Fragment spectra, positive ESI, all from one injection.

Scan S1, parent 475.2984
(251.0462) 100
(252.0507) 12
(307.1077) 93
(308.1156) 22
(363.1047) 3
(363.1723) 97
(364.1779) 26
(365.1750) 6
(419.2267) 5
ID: Ion C28H44O4P+, likely [M+H]+ of C28H43O4P; structure open. This scan alone may not settle the call. RT 506 s.
Structure candidates for C28H43O4P [M+H]+, most likely first: bis(2,4-ditert-butylphenyl) hydrogen phosphate, CC(C)(C)c1ccc(OP(=O)(O)Oc2ccc(C(C)(C)C)cc2C(C)(C)C)c(C(C)(C)C)c1, p=0.36; bis(2,6-ditert-butylphenyl) hydrogen phosphate, CC(C)(C)c1cccc(C(C)(C)C)c1OP(=O)(O)Oc1c(C(C)(C)C)cccc1C(C)(C)C, p=0.05; bis(4-tert-butylphenyl) 2-ethylhexyl phosphate, CCCCC(CC)COP(=O)(Oc1ccc(C(C)(C)C)cc1)Oc1ccc(C(C)(C)C)cc1, p=0.03; CC(C)(C)CC(C)(C)c1ccc(OP(=O)(O)Oc2ccc(C(C)(C)CC(C)(C)C)cc2)cc1, p=0.03; other, p=0.53
Peak assignments: 251.0462 C12H12O4P+; 363.1723 C20H28O4P+ loss of C8H16

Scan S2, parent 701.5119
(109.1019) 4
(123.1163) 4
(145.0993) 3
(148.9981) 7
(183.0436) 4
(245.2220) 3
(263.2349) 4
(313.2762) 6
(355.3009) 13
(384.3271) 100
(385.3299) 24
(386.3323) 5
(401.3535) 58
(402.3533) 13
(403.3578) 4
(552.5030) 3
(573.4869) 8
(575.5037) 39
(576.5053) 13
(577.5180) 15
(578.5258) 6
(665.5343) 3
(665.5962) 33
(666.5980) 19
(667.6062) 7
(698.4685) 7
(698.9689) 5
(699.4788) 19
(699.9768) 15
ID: The ion is C39H74O8P+. RT 576 s.

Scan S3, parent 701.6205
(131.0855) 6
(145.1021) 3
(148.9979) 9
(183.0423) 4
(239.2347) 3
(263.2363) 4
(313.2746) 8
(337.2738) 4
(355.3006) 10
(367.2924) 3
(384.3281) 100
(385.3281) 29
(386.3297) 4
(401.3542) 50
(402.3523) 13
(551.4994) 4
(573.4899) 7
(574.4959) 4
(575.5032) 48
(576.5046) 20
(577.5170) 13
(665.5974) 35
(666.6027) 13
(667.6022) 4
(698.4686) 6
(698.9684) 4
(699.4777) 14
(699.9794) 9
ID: Tentative composition C44H81N2O4+. RT 577 s.

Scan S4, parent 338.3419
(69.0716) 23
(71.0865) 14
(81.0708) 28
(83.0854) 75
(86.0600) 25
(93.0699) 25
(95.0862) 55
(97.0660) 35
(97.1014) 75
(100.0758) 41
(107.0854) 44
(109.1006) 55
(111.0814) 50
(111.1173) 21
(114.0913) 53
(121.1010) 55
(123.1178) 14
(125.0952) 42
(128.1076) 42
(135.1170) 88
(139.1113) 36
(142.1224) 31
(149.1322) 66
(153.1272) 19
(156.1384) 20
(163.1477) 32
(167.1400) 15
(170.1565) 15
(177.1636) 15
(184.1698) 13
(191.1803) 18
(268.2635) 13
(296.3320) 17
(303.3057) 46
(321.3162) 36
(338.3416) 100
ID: Ion C22H44NO+, likely [M+H]+ of C22H43NO; structure open. Likely class: Fatty Acyls. RT 585 s.
Peak assignments: 71.0865 C5H11+; 81.0708 C6H9+; 83.0854 C6H11+; 86.0600 C4H8NO+; 93.0699 C7H9+; 95.0862 C7H11+; 97.1014 C7H13+; 100.0758 C5H10NO+; 107.0854 C8H11+; 109.1006 C8H13+; 111.0814 C7H11O+; 111.1173 C8H15+; 114.0913 C6H12NO+; 121.1010 C9H13+; 123.1178 C9H15+; 125.0952 C8H13O+; 128.1076 C7H14NO+; 135.1170 C10H15+; 139.1113 C9H15O+ loss of C13H29N; 142.1224 C8H16NO+ loss of C14H28; 149.1322 C11H17+ loss of C11H27NO; 153.1272 C10H17O+ loss of C12H27N; 156.1384 C9H18NO+ loss of C13H26; 163.1477 C12H19+ loss of C10H25NO; 177.1636 C13H21+ loss of C9H23NO; 184.1698 C11H22NO+ loss of C11H22; 268.2635 C17H34NO+ loss of C5H10; 296.3320 C20H42N+ loss of C2H2O; 303.3057 C22H39+ loss of H2O + NH3; 321.3162 C22H41O+ loss of NH3; 338.3416 C22H44NO+ (precursor)

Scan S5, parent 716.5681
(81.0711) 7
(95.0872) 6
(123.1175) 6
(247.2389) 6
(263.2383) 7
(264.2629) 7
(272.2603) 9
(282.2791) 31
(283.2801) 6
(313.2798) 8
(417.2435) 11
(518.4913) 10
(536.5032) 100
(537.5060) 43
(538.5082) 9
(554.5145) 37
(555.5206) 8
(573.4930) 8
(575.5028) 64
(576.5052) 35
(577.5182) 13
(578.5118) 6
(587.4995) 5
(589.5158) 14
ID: Ion C40H78NO9+, likely [M+H]+ of C40H77NO9; structure open. This scan alone may not settle the call. RT 609 s.
Peak assignments: 123.1175 C9H15+; 282.2791 C18H36NO+; 536.5032 C34H66NO3+ loss of C6H12O6; 554.5145 C34H68NO4+ loss of C6H10O5; 575.5028 C37H67O4+ loss of C3H11NO5; 577.5182 C37H69O4+ loss of C3H9NO5

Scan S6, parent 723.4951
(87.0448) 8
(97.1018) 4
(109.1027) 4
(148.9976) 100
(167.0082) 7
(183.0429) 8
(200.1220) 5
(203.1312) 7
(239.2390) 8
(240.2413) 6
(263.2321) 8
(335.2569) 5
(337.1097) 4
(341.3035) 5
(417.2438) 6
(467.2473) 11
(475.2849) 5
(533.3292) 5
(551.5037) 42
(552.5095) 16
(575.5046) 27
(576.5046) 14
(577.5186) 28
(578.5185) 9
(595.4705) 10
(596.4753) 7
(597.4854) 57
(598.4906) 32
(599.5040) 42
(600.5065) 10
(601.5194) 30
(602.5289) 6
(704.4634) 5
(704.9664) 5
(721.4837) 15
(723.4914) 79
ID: Tentatively CCCCCC=CCC=CCCCCCCCC(=O)OCC(COP(=O)(O)OCC)OC(=O)CCCCCCCCCCCCCCC or a related isomer (C39H73O8P, [M+Na]+). Another ion of the same compound would help confirm this. RT 610 s.
Peak assignments: 87.0448 C4H7O2+; 97.1018 C7H13+; 148.9976 C2H7NaO4P+; 167.0082 C2H9NaO5P+; 335.2569 C19H36NaO3+; 551.5037 C35H67O4+ loss of C4H6NaO4P; 575.5046 C37H67O4+ loss of C2H6NaO4P; 723.4914 C39H73NaO8P+ (precursor)

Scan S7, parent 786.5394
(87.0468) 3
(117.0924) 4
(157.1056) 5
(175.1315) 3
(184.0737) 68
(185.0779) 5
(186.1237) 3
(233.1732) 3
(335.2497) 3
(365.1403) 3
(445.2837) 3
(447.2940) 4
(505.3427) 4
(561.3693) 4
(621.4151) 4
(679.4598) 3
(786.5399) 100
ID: Tentative composition C44H78NNaO7P+. Another ion of the same compound would help confirm this. RT 610 s.
Peak assignments: 505.3427 C28H51NaO4P+; 786.5399 C44H78NNaO7P+ (precursor)

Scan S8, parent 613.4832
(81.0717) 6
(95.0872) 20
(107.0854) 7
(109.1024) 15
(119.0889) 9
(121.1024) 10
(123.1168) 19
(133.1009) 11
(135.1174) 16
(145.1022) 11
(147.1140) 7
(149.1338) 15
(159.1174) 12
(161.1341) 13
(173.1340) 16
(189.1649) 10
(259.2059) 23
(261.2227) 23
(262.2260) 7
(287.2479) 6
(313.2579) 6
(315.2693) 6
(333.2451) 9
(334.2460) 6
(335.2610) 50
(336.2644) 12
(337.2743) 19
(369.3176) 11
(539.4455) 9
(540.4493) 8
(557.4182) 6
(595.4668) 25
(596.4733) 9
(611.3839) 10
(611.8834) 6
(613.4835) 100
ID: The ion is C39H65O5+. This scan alone may not settle the call. RT 611 s.

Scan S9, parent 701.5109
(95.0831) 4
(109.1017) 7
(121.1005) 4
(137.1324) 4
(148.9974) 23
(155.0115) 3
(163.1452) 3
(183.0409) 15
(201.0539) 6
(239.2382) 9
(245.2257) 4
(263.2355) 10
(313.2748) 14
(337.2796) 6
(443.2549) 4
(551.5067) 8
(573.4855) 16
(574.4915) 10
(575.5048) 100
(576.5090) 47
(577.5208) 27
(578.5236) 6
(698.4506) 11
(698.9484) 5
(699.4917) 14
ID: Tentatively CCCCCC=CCC=CCCCCCCCC(=O)OCC(COP(=O)(O)OCC)OC(=O)CCCCCCCCCCCCCCC or a related isomer (C39H73O8P, [M+H]+). Likely class: Glycerophospholipids. RT 616 s.
Structure candidates for C39H73O8P [M+H]+, most likely first: 1-palmitoyl-2-linoleoyl-glycero-3-phosphoethanol, CCCCCC=CCC=CCCCCCCCC(=O)OC(COC(=O)CCCCCCCCCCCCCCC)COP(=O)(O)OCC, p=0.30; CCCCCC=CCC=CCCCCCCCC(=O)OCC(COP(=O)(O)OCC)OC(=O)CCCCCCCCCCCCCCC, p=0.14; other, p=0.56
Peak assignments: 109.1017 C8H13+; 121.1005 C9H13+; 137.1324 C10H17+; 183.0409 C5H12O5P+; 201.0539 C12H9O3+; 313.2748 C19H37O3+; 443.2549 C23H40O6P+; 575.5048 C37H67O4+ loss of C2H7O4P; 577.5208 C37H69O4+ loss of C2H5O4P

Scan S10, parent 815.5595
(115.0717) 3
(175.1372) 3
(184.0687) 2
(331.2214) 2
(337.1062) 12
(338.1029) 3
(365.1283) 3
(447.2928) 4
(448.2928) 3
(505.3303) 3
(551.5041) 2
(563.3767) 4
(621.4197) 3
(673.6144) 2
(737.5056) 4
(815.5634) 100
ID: Tentative composition C48H80O8P+. Another ion of the same compound would help confirm this. RT 623 s.

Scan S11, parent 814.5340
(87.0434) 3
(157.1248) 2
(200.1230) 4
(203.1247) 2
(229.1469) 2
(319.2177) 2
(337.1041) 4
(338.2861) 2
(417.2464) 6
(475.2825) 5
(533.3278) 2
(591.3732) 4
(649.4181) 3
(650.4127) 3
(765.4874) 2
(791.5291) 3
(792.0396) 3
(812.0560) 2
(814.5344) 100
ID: Tentative composition C45H78NNaO8P+. Another ion of the same compound would help confirm this. RT 640 s.

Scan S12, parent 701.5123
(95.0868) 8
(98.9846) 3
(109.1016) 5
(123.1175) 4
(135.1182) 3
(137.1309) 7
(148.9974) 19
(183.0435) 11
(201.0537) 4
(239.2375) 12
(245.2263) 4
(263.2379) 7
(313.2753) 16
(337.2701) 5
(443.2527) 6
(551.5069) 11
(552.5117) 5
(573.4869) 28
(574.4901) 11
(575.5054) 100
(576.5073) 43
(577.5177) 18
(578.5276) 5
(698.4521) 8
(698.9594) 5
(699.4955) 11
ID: Tentatively 1-palmitoyl-2-linoleoyl-glycero-3-phosphoethanol, CCCCCC=CCC=CCCCCCCCC(=O)OC(COC(=O)CCCCCCCCCCCCCCC)COP(=O)(O)OCC or a related isomer (C39H73O8P, [M+H]+). RT 647 s.
Structure candidates for C39H73O8P [M+H]+, most likely first: 1-palmitoyl-2-linoleoyl-glycero-3-phosphoethanol, CCCCCC=CCC=CCCCCCCCC(=O)OC(COC(=O)CCCCCCCCCCCCCCC)COP(=O)(O)OCC, p=0.54; CCCCCC=CCC=CCCCCCCCC(=O)OCC(COP(=O)(O)OCC)OC(=O)CCCCCCCCCCCCCCC, p=0.13; CCCCCC=CCC=CCCCCCCCC(=O)OC(COC(=O)C(C)CCCCCCCCCCCCC)COP(=O)(O)OCC, p=0.03; other, p=0.30
Peak assignments: 109.1016 C8H13+; 123.1175 C9H15+; 183.0435 C12H7O2+; 239.2375 C16H31O+; 263.2379 C18H31O+; 573.4869 C37H65O4+ loss of C2H9O4P; 575.5054 C37H67O4+ loss of C2H7O4P; 577.5177 C37H69O4+ loss of C2H5O4P

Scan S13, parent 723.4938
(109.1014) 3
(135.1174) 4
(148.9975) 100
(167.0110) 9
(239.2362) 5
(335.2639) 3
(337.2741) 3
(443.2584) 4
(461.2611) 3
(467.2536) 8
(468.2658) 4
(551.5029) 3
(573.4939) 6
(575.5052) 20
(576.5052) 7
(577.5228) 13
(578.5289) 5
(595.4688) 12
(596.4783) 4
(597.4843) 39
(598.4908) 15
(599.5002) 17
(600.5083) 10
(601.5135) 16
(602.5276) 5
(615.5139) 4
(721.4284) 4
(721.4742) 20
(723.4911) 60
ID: Tentatively CCCCCC=CCC=CCCCCCCCC(=O)OCC(COP(=O)(O)OCC)OC(=O)CCCCCCCCCCCCCCC or a related isomer (C39H73O8P, [M+Na]+). Likely class: Glycerophospholipids. RT 656 s.
Structure candidates for C39H73O8P [M+Na]+, most likely first: 1-palmitoyl-2-linoleoyl-glycero-3-phosphoethanol, CCCCCC=CCC=CCCCCCCCC(=O)OC(COC(=O)CCCCCCCCCCCCCCC)COP(=O)(O)OCC, p=0.30; CCCCCC=CCC=CCCCCCCCC(=O)OCC(COP(=O)(O)OCC)OC(=O)CCCCCCCCCCCCCCC, p=0.20; CCCCCC=CCC=CCCCCCCCC(=O)OC(COC(=O)C(C)CCCCCCCCCCCCC)COP(=O)(O)OCC, p=0.04; other, p=0.46
Peak assignments: 135.1174 C10H15+; 148.9975 C2H7NaO4P+; 239.2362 C16H31O+; 467.2536 C23H41NaO6P+; 575.5052 C37H67O4+ loss of C2H6NaO4P; 599.5002 C37H68NaO4+ loss of C2H5O4P; 723.4911 C39H73NaO8P+ (precursor)

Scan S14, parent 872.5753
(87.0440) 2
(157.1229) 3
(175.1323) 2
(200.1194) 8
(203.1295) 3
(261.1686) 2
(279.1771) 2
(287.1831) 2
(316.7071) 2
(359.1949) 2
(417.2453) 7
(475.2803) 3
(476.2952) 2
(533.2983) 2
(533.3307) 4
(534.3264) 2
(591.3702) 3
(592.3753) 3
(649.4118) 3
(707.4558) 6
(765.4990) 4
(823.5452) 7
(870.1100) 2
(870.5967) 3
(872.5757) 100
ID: Low-mass fragments fit 157.1229 C9H17O2+, 87.0440 C4H7O2+. RT 658 s.

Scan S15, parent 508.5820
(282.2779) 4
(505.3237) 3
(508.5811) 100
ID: Tentative composition C35H74N+. This scan alone may not settle the call. RT 664 s.

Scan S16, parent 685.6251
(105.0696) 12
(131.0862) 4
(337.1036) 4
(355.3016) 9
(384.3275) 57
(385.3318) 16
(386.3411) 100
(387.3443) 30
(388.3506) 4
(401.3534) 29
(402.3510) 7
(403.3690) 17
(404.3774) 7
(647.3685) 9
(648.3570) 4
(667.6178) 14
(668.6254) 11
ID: Tentative composition C44H81N2O3+. RT 667 s.
Structure candidates for C44H80N2O3 [M+H]+, most likely first: CCCCCCCCCCCCCCCCCC(=O)NCc1cccc(CNC(=O)CCCCCCCCCCC(O)CCCCCC)c1, p=0.26; other, p=0.74
Peak assignments: 105.0696 C8H9+; 131.0862 C10H11+; 384.3275 C26H42NO+; 386.3411 C26H44NO+; 401.3534 C26H45N2O+; 403.3690 C26H47N2O+

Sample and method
Source given for the study: food metagenome
Acquired on: maXis
Sample: method: C18 reverse phase UHPLC, ESI positive, Bruker maXis impact HD; setting: solid material, frozen; material: Blueberries_raw; extract: ethanol-water (19:1); food category: food_source_plant
Study: GFOP - Food - Beverage - Data set 1
Keywords: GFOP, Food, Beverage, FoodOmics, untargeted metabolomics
